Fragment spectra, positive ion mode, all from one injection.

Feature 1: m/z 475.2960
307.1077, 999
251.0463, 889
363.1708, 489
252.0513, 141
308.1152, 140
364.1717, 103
Composition C28H44O4P+; not identified further. This scan alone may not settle the call. RT = 427 s

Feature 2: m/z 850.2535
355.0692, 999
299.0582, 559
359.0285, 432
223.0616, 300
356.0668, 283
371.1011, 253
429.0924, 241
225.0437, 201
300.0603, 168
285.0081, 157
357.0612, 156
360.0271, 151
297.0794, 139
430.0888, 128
Likely siloxane background ion. (p = 0.95). RT = 566 s

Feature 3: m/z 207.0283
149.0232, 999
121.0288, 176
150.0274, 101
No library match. Formula candidates: C10H7O5+ (68% of fragment height). Neutral losses: C3H2O3 to 121.0288. RT = 282 s

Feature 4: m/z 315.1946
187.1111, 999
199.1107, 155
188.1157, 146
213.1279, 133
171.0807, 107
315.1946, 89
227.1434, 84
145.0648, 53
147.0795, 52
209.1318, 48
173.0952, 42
Tentatively CC(C)c1ccc2c(c1)C(=O)CC1C(C)(C(=O)O)CCCC21C (C20H26O3, [M+H]+). Likely class: Prenol lipids. (p = 0.67). RT = 349 s.
Chance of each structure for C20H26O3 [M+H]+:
  CC(C)c1ccc2c(c1)C(=O)CC1C(C)(C(=O)O)CCCC21C 67%
  CC(C)c1ccc2c(c1)C(=O)CC1C(C)(C)CCCC21C(=O)O 6%
  CC(C)c1ccc2c(c1)C(=O)CC1C(C)(OC=O)CCCC21C 5%
  CC(C)c1ccc2c(c1)CC(=O)C1C(C)(C(=O)O)CCCC21C 4%
  CC(C)c1ccc2c(c1)C(=O)CC1(C)C(C(=O)O)CCCC21C 4%
  something else 14%
Annotated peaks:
  m/z 315.1946 precursor
  m/z 227.1434 C16H19O+
  m/z 213.1279 C15H17O+
  m/z 209.1318 C16H17+
  m/z 187.1111 C13H15O+
  m/z 171.0807 C12H11O+
  m/z 145.0648 C10H9O+

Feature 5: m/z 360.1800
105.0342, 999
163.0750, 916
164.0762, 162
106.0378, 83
Tentative composition C20H26NO5+. This ion alone may not settle the call. (p = 0.68). RT = 376 s.
Annotated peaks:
  m/z 163.0750 C10H11O2+
  m/z 105.0342 C7H5O+

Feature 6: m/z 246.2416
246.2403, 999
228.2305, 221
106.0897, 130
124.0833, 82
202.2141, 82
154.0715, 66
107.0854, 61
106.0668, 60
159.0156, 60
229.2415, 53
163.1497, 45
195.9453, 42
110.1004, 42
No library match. No confident formula. Neutral losses: H2O to 228.2305. RT = 256 s

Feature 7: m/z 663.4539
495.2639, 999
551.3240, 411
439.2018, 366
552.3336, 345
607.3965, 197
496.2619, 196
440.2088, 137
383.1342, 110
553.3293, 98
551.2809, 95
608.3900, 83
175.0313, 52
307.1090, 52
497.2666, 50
Tentative composition C42H64O4P+. This scan alone may not settle the call. RT = 616 s

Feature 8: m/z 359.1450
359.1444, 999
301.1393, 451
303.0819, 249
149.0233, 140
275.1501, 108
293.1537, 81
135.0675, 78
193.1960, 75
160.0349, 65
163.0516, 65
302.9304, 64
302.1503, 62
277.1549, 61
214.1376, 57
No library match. Formula candidates: C15H23N2O8+ (53% of fragment height). Neutral losses: C4H8 to 303.0819. RT = 383 s

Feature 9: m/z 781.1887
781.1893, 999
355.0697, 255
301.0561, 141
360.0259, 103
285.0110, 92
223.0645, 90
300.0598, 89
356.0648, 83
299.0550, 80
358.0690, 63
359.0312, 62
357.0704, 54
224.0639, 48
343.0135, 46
Likely siloxane background ion. This scan alone may not settle the call. (p = 0.93). RT = 542 s

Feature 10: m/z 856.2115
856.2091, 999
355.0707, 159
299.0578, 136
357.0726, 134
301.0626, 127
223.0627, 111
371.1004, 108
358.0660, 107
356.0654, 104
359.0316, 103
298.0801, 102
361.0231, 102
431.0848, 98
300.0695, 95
Tentative composition C42H40NaO18+. What was isolated is the M+1 isotope of that ion. (p = 0.68). RT = 565 s

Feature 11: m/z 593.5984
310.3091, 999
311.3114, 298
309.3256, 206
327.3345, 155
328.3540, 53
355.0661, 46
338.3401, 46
Tentative composition C38H77N2O2+. This scan alone may not settle the call. RT = 572 s

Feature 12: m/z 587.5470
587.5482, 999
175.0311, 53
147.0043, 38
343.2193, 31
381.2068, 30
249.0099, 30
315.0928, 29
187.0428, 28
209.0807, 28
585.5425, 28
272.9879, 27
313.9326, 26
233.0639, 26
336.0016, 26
Tentative composition C36H72N2NaO2+. This ion alone may not settle the call. RT = 686 s

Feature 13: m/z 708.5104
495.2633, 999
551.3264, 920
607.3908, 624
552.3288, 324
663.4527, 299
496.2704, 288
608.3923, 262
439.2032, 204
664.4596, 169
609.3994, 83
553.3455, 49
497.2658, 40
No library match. Formula candidates: C46H66N3O3+ (66% of fragment height). Neutral losses: C2H7N to 663.4527. RT = 616 s

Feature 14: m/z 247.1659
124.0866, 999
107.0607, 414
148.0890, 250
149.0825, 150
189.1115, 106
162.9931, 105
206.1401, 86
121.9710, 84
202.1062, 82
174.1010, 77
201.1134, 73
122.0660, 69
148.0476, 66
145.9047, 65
Tentative composition C11H23N2O4+. Some main peaks are unassigned, so the spectrum may be mixed. RT = 732 s

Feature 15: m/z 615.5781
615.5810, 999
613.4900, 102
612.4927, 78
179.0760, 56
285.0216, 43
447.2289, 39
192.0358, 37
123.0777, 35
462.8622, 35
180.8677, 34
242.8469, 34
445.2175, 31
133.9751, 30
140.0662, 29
Tentative composition C38H76N2NaO2+. This ion alone may not settle the call. RT = 573 s

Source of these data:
Source given for the study: Coral
Mass spectrometer: Q Exactive
Title: Coral Organelles
Repository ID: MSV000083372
